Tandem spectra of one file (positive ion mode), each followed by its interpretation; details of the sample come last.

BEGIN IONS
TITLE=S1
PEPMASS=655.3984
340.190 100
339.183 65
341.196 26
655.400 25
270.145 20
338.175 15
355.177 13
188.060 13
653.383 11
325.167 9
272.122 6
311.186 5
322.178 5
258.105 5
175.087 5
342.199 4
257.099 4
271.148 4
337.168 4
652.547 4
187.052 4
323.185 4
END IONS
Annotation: Tentative composition C40H56NaO6+. Eluted at 424 s.

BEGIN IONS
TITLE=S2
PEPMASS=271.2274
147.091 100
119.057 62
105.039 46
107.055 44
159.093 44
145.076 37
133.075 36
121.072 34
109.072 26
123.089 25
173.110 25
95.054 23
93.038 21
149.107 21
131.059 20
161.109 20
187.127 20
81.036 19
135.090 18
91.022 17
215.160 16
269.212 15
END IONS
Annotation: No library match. Formula: undetermined. Eluted at 425 s.

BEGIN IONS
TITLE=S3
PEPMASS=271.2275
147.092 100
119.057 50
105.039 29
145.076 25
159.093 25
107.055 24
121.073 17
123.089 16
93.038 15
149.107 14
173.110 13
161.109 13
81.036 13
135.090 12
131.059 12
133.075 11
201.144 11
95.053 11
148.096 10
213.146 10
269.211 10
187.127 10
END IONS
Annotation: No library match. Formula: undetermined. Eluted at 426 s.

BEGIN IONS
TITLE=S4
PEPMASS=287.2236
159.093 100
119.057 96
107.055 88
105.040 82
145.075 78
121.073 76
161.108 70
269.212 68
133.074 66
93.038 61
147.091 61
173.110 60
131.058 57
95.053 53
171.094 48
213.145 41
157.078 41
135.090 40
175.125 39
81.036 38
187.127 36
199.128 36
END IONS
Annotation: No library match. Formula: undetermined. Mass differences fit H2O to 269.212. Eluted at 427 s.

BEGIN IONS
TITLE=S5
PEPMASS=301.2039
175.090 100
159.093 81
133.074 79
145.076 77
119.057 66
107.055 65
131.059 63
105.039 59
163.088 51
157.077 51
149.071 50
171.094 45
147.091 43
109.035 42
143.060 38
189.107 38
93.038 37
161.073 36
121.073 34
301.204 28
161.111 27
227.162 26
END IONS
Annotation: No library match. Formula: undetermined. Eluted at 427 s.

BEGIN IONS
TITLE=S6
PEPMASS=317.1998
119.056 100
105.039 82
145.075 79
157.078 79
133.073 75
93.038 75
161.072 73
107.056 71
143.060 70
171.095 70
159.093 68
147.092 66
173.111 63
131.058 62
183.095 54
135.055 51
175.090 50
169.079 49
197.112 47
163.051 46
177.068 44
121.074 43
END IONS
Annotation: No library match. Formula: undetermined. Eluted at 427 s.

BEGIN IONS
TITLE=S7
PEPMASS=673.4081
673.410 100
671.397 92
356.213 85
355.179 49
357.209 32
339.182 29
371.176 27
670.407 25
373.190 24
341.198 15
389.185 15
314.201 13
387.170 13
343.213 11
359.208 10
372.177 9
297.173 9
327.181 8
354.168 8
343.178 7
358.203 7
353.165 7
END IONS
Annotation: Tentative composition C40H58NaO7+. This ion alone may not settle the call. Eluted at 427 s.

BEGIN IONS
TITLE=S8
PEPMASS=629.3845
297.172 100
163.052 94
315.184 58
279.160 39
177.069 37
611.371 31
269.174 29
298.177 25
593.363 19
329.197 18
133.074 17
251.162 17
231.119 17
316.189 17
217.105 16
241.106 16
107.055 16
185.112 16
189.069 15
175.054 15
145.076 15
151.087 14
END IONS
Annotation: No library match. Formula: undetermined. Mass differences fit 2 H2O to 593.363. Eluted at 428 s.

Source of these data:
Source: Sarcophyton trocheliophorum
MS platform: maXis
Setting: West Channel
Method: C18 reverse phase, ESI positive, maXis
Latitude and longitude as deposited: 7.54 N, 134.47 E
Extract: dichloromethane-methanol (1:1)
Material: soft coral crude extract
Project: Sarcophyton coral samples from Palau
MassIVE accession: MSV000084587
